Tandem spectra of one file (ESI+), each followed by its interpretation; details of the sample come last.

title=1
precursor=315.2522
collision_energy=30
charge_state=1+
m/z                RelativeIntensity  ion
149.0593           1.000
71.0862            0.545              C5H11+
95.0862            0.537              C7H11+
57.0709            0.517              C4H9+
279.2320           0.486              C18H31O2+ loss of 2 H2O
296.2601           0.347
85.1017            0.342              C6H13+
83.0862            0.291              C6H11+
109.1014           0.290              C8H13+
81.0707            0.252              C6H9+
Assignment: C18H35O4+; most likely C18H34O4 as [M+H]+. No structure assigned. Observed at 14.8 min.

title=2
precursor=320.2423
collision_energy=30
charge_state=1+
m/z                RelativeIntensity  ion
242.2119           1.000              C14H28NO2+ loss of C2H6O3
101.0601           0.831              C5H9O2+
69.0707            0.480              C5H9+
58.0659            0.441
95.0863            0.392              C7H11+
97.0654            0.369              C6H9O+
83.0496            0.357              C5H7O+
81.0707            0.326              C6H9+
55.0552            0.325              C4H7+
109.1014           0.315              C8H13+
Assignment: Best ion formula, uncertain: C16H34NO5+. Observed at 14.8 min.

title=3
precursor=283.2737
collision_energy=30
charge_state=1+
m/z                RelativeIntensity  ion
73.0402            1.000              C2H5N2O+
283.2739           0.539              precursor
95.0862            0.227              C7H11+
83.0861            0.213              C6H11+
109.1012           0.151              C8H13+
81.0706            0.143              C6H9+
69.0705            0.132              C5H9+
121.1011           0.125              C9H13+
71.0863            0.123              C5H11+
57.0710            0.122              C4H9+
Assignment: C17H35N2O+; most likely C17H34N2O as [M+H]+. No structure assigned. Observed at 14.8 min.
Structure candidates for C17H34N2O [M+H]+, most likely first: [(Z)-hexadec-7-enyl]urea, CCCCCCCCC=CCCCCCCNC(N)=O: 0.46 | something else: 0.54

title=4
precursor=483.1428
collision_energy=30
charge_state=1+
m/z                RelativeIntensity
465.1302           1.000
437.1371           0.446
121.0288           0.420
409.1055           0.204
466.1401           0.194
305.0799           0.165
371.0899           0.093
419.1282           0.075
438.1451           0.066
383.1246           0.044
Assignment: C29H23O7+; most likely C29H22O7 as [M+H]+. No structure assigned. Observed at 14.8 min.

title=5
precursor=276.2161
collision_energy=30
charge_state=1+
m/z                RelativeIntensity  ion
259.1901           1.000
257.1530           0.708
177.1644           0.525              C13H21+ loss of CH9NO4
195.1738           0.387
57.0709            0.362              C4H9+
258.1575           0.321
95.0863            0.262              C7H11+
83.0862            0.217              C6H11+
187.1493           0.206              C14H19+ loss of H11NO4
109.1014           0.203              C8H13+
Assignment: C14H30NO4+; most likely C14H26O4 as [M+NH4]+. No structure assigned. Observed at 14.8 min.
Structure candidates for C14H26O4 [M+NH4]+, most likely first: Tetradecanedioic acid, O=C(O)CCCCCCCCCCCCC(=O)O: 0.28 | something else: 0.72

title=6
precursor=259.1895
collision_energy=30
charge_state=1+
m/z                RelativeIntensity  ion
226.1799           1.000
95.0863            0.560              C7H11+
203.1071           0.460
81.0708            0.437              C6H9+
109.1014           0.420              C8H13+
83.0862            0.410              C6H11+
177.1638           0.374              C13H21+ loss of CH6O4
121.1011           0.356              C9H13+
97.1015            0.355              C7H13+
57.0711            0.328
Assignment: C14H27O4+; most likely C14H26O4 as [M+H]+. No structure assigned. Observed at 14.9 min.

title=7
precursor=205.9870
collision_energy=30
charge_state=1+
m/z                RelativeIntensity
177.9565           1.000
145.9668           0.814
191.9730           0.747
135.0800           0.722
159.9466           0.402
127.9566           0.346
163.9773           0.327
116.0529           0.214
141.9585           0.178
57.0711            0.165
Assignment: Likely inorganic or metal-containing ion. Observed at 14.9 min.

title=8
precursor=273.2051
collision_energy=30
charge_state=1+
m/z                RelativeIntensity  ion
177.1646           1.000              C13H21+ loss of C2H8O4
95.0861            0.935              C7H11+
195.1737           0.749
121.1009           0.744              C9H13+
81.0708            0.561              C6H9+
109.1014           0.534              C8H13+
57.0705            0.503              C4H9+
83.0862            0.465              C6H11+
97.1017            0.458              C7H13+
163.1484           0.400              C12H19+
Assignment: Tentatively 14-methoxy-14-oxotetradecanoic acid, COC(=O)CCCCCCCCCCCCC(=O)O or a related isomer (C15H28O4, [M+H]+). Likely class: Fatty Acyls. Observed at 14.9 min.
Structure candidates for C15H28O4 [M+H]+, most likely first: 14-methoxy-14-oxotetradecanoic acid, COC(=O)CCCCCCCCCCCCC(=O)O: 0.43 | Pentadecanedioic acid, O=C(O)CCCCCCCCCCCCCC(=O)O: 0.06 | something else: 0.51

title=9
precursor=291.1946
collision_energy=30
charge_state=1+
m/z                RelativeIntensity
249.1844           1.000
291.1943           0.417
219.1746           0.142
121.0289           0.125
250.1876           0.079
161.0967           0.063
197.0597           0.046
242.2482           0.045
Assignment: Best ion formula, uncertain: C18H27O3+. The call may need more than this one scan. Observed at 14.9 min.

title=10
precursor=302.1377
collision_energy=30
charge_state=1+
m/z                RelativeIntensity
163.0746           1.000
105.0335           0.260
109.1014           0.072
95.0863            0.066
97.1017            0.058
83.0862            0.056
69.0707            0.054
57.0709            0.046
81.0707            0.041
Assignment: Ion formula C17H20NO4+; adduct and structure open. Observed at 14.9 min.

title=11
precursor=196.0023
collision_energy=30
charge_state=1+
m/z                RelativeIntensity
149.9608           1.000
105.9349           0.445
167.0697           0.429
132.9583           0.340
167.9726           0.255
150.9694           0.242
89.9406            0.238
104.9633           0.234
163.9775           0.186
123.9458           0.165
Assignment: Likely inorganic or metal-containing ion. Observed at 14.9 min.

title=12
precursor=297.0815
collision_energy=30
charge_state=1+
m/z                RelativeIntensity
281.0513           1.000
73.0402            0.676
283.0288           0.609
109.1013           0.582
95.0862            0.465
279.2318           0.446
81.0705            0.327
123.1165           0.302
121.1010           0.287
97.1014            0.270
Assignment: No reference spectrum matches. No formula scored well. Small ions: 95.0862 C7H11+, 81.0705 C6H9+, 73.0402 C2H5N2O+. Observed at 14.9 min.

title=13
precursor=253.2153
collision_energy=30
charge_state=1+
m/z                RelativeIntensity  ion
165.0546           1.000
98.9844            0.542
221.1177           0.398
57.0710            0.359              C4H9+
95.0864            0.243              C7H11+
69.9424            0.237
109.1013           0.232              C8H13+
217.1949           0.188              C16H25+ loss of 2 H2O
69.0707            0.180              C5H9+
197.1174           0.179
Assignment: Best ion formula, uncertain: C16H29O2+. Observed at 14.9 min.

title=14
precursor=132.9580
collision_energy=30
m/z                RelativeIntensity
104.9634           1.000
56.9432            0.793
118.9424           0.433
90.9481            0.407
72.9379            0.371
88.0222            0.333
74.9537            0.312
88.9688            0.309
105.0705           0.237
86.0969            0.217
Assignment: Likely inorganic or metal-containing ion. Observed at 15.0 min.

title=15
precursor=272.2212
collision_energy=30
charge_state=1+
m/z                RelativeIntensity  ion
240.1945           1.000
95.0864            0.394              C7H11+
109.1014           0.306              C8H13+
254.2102           0.292
97.1017            0.283              C7H13+
83.0862            0.243              C6H11+
121.1011           0.235              C9H13+
81.0707            0.221              C6H9+
123.1166           0.215              C9H15+
161.0967           0.195
Assignment: C15H30NO3+; most likely C15H26O3 as [M+NH4]+. No structure assigned. Observed at 15.0 min.

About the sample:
Species: Homo sapiens
Mass spectrometer: Agilent 6545 QTOF
Extract: 80% methanol
Genotype: control (empty vector)
Strain: MDA-MB-231
Material: breast cancer cells
Run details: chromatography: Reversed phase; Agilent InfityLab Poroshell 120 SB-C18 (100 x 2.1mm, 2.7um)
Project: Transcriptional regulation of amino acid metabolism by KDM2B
